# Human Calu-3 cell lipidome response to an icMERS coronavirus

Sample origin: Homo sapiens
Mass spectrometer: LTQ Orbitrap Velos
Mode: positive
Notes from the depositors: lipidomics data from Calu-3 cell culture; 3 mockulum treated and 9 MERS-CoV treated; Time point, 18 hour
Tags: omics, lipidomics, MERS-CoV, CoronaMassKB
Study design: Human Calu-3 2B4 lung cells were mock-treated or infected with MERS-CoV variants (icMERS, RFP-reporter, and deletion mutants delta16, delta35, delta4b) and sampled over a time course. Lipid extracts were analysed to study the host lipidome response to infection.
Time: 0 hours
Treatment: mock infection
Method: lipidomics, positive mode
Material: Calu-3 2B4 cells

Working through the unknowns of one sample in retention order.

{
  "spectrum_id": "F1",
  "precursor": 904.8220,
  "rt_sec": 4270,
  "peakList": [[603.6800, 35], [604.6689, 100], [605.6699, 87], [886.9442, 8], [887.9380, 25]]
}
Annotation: The ion is C57H108NO6+. The selected precursor is its M+2 isotope peak.

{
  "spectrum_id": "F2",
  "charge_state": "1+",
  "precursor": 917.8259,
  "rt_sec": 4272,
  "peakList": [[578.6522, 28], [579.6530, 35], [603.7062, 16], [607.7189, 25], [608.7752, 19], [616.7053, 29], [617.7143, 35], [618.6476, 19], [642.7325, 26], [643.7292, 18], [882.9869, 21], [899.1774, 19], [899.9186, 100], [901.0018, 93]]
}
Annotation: Tentative composition C57H109N2O6+. This scan alone may not settle the call.

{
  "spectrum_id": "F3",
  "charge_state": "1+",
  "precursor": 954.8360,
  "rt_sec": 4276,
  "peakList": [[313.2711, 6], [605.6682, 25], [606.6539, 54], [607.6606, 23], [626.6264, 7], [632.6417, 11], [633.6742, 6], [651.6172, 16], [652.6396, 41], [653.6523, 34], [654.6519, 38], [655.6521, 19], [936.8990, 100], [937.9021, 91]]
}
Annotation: Tentative composition C61H110NO6+. The selected precursor is its M+2 isotope peak.

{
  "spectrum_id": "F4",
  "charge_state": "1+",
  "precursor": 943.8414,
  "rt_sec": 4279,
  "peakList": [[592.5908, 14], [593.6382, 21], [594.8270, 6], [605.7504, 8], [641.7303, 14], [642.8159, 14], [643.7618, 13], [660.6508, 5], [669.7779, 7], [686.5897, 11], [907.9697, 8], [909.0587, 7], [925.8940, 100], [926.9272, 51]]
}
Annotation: Tentative composition C59H111N2O6+. This ion alone may not settle the call. Much of the strong signal is not assigned to this ion.

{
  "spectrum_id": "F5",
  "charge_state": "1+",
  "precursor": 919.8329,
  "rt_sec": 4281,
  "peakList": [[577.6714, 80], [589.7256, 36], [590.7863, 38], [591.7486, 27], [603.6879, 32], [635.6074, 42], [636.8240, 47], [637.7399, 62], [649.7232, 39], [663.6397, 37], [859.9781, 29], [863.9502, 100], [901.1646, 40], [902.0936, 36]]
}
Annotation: Tentative composition C57H109N2O6+. The selected precursor is its M+2 isotope peak.

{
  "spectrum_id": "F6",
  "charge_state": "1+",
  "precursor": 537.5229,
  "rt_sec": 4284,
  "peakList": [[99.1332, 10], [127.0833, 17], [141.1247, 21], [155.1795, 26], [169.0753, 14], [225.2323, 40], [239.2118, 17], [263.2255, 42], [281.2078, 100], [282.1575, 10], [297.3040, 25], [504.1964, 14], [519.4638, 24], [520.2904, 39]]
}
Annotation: Fragments with one fitting formula: 155.1795 C11H23+.

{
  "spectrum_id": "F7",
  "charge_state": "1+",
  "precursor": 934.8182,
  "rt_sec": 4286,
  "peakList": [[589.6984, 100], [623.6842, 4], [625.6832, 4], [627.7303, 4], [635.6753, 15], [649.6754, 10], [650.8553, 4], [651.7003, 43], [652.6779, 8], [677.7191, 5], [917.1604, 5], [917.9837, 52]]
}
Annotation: Tentative composition C61H108NO5+. This scan alone may not settle the call.

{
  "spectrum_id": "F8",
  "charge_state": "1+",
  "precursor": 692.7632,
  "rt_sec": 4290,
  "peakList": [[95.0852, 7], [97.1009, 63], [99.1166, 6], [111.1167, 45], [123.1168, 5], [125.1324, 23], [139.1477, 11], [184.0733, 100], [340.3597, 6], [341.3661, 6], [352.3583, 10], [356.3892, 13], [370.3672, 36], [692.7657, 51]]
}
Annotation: Fragments with one fitting formula: 139.1477 C10H19+, 125.1324 C9H17+, 123.1168 C9H15+, 111.1167 C8H15+, 99.1166 C7H15+, 97.1009 C7H13+, 95.0852 C7H11+.

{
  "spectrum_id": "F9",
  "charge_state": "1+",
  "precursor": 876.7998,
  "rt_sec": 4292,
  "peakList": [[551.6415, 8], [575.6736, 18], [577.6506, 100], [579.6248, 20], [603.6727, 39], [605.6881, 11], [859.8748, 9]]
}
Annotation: The ion is C55H106NO6+. Likely class: Glycerolipids. This scan alone may not settle the call.

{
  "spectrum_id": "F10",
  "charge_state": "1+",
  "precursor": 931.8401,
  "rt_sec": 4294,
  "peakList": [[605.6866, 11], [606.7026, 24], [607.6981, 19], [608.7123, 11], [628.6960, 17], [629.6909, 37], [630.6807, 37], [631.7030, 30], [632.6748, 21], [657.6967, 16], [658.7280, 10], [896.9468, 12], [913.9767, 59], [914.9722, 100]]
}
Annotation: Tentative composition C58H111N2O6+. This ion alone may not settle the call.

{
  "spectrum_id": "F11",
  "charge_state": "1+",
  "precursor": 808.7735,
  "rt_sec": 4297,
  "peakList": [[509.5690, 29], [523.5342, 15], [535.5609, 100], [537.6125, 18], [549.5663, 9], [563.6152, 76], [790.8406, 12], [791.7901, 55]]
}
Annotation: Tentative composition C51H102NO5+.

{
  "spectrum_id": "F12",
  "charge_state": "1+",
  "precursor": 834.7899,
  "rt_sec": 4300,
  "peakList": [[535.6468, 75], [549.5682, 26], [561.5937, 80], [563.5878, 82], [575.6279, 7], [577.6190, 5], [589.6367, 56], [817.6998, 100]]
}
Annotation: Tentative composition C53H104NO5+. This scan alone may not settle the call.

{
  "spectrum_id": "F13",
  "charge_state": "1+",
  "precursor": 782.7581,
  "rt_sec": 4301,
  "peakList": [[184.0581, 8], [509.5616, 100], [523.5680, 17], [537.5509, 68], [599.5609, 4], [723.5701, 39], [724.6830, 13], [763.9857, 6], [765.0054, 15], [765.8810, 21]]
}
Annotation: The ion is C49H100NO5+. This scan alone may not settle the call.

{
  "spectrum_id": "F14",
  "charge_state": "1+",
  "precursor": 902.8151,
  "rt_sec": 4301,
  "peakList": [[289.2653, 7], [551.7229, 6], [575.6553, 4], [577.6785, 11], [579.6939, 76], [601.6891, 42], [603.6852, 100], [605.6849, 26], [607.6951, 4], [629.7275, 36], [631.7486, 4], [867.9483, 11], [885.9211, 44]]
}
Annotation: The ion is C57H108NO6+.

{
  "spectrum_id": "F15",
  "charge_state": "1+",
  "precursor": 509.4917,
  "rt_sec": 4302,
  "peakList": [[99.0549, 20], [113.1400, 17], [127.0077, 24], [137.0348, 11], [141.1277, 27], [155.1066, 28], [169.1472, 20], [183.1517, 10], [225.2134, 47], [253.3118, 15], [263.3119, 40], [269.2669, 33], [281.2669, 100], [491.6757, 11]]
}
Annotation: Tentative composition C33H65O3+. This scan alone may not settle the call. Much of the strong signal is not assigned to this ion.
